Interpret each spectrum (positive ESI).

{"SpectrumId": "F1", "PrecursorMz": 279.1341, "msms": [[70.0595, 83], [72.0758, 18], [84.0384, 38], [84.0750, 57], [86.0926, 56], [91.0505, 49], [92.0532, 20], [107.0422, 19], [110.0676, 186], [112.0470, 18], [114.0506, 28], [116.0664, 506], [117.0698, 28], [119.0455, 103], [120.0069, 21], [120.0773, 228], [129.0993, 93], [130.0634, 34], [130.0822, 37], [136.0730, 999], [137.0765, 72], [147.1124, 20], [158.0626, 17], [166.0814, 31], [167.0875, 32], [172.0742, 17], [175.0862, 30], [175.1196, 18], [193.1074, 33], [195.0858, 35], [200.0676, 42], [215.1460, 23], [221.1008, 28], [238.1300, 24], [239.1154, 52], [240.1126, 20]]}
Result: Tentatively tyrosyl-proline, NC(Cc1ccc(O)cc1)C(=O)N1CCCC1C(=O)O or a related isomer (C14H18N2O4, [M+H]+). Likely class: Carboxylic acids and derivatives. Elutes at 1.5 min.
Possible structures for C14H18N2O4 [M+H]+ (probability): 45% tyrosyl-proline, NC(Cc1ccc(O)cc1)C(=O)N1CCCC1C(=O)O; 55% none of these
Peaks: m/z 91.0505 C2H7N2O2+; m/z 119.0455 C3H7N2O3+

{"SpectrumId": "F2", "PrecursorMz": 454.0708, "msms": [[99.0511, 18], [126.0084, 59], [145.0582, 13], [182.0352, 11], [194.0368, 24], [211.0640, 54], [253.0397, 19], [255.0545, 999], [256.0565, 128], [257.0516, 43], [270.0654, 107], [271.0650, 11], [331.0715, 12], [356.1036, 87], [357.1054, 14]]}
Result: Ion formula probably C13H20N5O9S2+. Elutes at 1.5 min.
Possible structures for C13H19N5O9S2 [M+H]+ (probability): 30% SQ 26, CC(NS(=O)(=O)O)C(NC(=O)C(=NOC(C)(C)C(=O)O)c1csc(N)n1)C(=O)O; 70% none of these
Peaks: m/z 356.1036 C13H18N5O5S+ (H2O4S lost)

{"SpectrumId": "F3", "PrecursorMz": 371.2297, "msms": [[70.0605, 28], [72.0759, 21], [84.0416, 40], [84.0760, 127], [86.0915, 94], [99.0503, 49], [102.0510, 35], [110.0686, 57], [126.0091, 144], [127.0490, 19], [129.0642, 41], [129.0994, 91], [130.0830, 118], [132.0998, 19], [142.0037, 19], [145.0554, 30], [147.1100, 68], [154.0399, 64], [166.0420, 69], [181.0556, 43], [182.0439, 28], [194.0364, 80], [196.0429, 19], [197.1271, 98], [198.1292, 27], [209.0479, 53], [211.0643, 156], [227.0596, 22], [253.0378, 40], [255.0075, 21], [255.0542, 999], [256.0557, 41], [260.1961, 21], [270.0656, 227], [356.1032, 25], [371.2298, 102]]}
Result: Ion formula C17H31N4O5+; adduct and structure open. This scan alone may not settle the call. Some main peaks are unassigned, so the spectrum may be mixed. Elutes at 1.5 min.

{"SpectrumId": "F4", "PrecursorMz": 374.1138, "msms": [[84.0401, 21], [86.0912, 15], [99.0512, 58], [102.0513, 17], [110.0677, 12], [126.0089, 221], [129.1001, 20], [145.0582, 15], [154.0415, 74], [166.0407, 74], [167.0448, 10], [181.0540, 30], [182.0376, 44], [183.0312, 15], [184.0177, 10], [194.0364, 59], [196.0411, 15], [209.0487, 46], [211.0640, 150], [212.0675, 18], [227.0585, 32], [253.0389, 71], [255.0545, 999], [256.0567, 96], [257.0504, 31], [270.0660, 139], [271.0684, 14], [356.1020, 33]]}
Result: [M+H]+ of C13H19N5O6S; best candidate, uncertain: CC(N)C(NC(=O)C(=NOC(C)(C)C(=O)O)c1csc(N)n1)C(=O)O. Likely class: Carboxylic acids and derivatives. Elutes at 1.5 min.
Possible structures for C13H19N5O6S [M+H]+ (probability): 56% CC(N)C(NC(=O)C(=NOC(C)(C)C(=O)O)c1csc(N)n1)C(=O)O; 44% none of these
Peaks: m/z 182.0376 C7H8N3OS+; m/z 253.0389 C9H9N4O3S+; m/z 255.0545 C9H11N4O3S+; m/z 270.0660 C9H12N5O3S+

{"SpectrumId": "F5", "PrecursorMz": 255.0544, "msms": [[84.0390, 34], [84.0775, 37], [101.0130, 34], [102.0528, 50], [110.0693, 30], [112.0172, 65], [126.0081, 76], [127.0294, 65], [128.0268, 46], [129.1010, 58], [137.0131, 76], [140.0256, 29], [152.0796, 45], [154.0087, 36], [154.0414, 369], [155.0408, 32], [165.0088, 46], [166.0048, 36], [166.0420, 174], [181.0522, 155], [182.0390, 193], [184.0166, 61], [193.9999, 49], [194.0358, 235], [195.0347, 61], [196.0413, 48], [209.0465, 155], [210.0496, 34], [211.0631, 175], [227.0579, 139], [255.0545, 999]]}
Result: Neutral losses: CO to 227.0579, CO2 to 211.0631. Formula: undetermined. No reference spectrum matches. Elutes at 1.5 min.

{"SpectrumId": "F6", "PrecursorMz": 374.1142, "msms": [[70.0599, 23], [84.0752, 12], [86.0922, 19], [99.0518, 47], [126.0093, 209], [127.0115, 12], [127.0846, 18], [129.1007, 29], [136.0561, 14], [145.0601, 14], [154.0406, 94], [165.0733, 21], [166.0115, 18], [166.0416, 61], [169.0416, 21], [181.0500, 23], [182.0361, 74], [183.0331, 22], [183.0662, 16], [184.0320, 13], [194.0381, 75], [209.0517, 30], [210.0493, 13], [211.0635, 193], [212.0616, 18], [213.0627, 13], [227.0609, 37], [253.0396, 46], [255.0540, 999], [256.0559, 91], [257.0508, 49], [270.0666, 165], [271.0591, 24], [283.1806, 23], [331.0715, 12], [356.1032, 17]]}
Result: Tentatively CC(N)C(NC(=O)C(=NOC(C)(C)C(=O)O)c1csc(N)n1)C(=O)O or a related isomer (C13H19N5O6S, [M+H]+). Likely class: Carboxylic acids and derivatives. Elutes at 2.7 min.
Possible structures for C13H19N5O6S [M+H]+ (probability): 39% CC(N)C(NC(=O)C(=NOC(C)(C)C(=O)O)c1csc(N)n1)C(=O)O; 61% none of these
Peaks: m/z 194.0381 C8H8N3OS+; m/z 211.0635 C7H15O5S+; m/z 253.0396 C9H9N4O3S+; m/z 255.0540 C9H11N4O3S+; m/z 270.0666 C9H12N5O3S+

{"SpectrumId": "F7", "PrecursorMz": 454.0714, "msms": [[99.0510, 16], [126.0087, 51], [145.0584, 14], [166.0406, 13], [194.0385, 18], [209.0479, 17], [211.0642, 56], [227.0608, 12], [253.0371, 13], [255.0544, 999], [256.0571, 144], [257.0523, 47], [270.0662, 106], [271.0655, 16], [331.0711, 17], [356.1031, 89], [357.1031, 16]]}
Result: Ion formula probably C13H20N5O9S2+. Elutes at 2.7 min.
Possible structures for C13H19N5O9S2 [M+H]+ (probability): 30% SQ 26, CC(NS(=O)(=O)O)C(NC(=O)C(=NOC(C)(C)C(=O)O)c1csc(N)n1)C(=O)O; 70% none of these
Peaks: m/z 270.0662 C9H12N5O3S+; m/z 356.1031 C13H18N5O5S+ (H2O4S lost)

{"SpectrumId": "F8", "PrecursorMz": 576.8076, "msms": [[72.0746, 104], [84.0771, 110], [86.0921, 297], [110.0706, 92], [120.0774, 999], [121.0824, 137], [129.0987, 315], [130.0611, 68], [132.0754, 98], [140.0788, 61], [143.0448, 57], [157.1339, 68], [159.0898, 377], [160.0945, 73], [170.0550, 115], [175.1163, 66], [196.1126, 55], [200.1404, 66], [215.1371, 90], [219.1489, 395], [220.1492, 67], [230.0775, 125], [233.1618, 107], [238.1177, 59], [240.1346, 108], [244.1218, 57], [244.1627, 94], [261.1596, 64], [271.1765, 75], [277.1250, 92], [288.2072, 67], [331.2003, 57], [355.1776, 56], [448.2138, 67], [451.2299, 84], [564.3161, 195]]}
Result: Small ions: 157.1339 C8H17N2O+, 143.0448 C5H7N2O3+, 110.0706 C5H8N3+. Formula: undetermined. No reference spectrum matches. Elutes at 4.7 min.

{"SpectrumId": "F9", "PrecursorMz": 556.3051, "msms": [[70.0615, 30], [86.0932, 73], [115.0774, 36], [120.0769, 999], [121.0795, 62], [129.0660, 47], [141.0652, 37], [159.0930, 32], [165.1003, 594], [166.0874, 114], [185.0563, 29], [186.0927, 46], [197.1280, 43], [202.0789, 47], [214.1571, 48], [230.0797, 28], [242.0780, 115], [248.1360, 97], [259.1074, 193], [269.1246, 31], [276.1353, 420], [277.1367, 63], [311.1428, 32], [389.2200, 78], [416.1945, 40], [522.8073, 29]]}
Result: Likely formula C29H39N5O6 ([M+H]+, ion C29H40N5O6+). The selected precursor is its M+2 isotope peak. Elutes at 4.8 min.

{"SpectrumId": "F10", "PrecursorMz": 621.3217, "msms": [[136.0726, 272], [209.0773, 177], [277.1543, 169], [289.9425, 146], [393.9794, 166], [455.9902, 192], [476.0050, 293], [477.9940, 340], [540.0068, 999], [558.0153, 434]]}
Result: Ion formula probably C29H45N6O9+. This scan alone may not settle the call. Some main peaks are unassigned, so the spectrum may be mixed. Elutes at 7.0 min.

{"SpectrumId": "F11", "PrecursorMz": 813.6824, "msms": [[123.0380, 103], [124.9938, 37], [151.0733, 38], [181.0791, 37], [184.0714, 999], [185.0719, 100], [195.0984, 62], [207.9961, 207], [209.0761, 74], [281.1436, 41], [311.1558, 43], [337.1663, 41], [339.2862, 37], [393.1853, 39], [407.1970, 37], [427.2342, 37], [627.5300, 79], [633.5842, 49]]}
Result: Ion formula C47H94N2O6P+; adduct and structure open. This scan alone may not settle the call. Elutes at 9.2 min.

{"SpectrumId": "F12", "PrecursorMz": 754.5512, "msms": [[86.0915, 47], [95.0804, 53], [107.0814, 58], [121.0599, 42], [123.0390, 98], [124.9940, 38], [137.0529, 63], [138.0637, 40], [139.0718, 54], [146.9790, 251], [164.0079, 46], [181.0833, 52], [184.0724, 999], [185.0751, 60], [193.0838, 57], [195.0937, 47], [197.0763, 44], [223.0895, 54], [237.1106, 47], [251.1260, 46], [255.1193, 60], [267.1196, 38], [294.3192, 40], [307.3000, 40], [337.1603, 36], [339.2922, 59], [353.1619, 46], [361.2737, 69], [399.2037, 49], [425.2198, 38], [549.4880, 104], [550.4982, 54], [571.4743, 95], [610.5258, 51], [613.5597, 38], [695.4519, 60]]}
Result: Probably SM 36:6;O3, C41H73N2O7P, as [M+NH4]+. Elutes at 11.0 min.
Peaks: m/z 107.0814 C3H11N2O2+; m/z 121.0599 C3H9N2O3+; m/z 139.0718 C3H11N2O4+; m/z 307.3000 C21H39O+; m/z 353.1619 C17H26N2O4P+; m/z 361.2737 C23H37O3+; m/z 399.2037 C19H32N2O5P+

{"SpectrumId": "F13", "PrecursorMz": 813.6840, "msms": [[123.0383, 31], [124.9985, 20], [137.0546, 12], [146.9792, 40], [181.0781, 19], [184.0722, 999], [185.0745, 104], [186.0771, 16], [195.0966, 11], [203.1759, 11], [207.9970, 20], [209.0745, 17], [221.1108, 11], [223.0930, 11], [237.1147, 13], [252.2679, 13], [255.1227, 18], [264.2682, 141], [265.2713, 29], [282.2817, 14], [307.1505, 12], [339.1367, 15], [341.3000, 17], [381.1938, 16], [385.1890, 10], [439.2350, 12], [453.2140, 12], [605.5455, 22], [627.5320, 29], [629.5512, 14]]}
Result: Ion formula C47H94N2O6P+; adduct and structure open. Elutes at 11.3 min.

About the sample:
Species: Homo sapiens
MS platform: maXis
Extract: ethyl acetate and methanol
Clinical group: cystic fibrosis
Material: sputum
Method: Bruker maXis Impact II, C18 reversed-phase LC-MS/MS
Study: Longitudinal CF Sputum Samples
Tags: Cystic Fibrosis
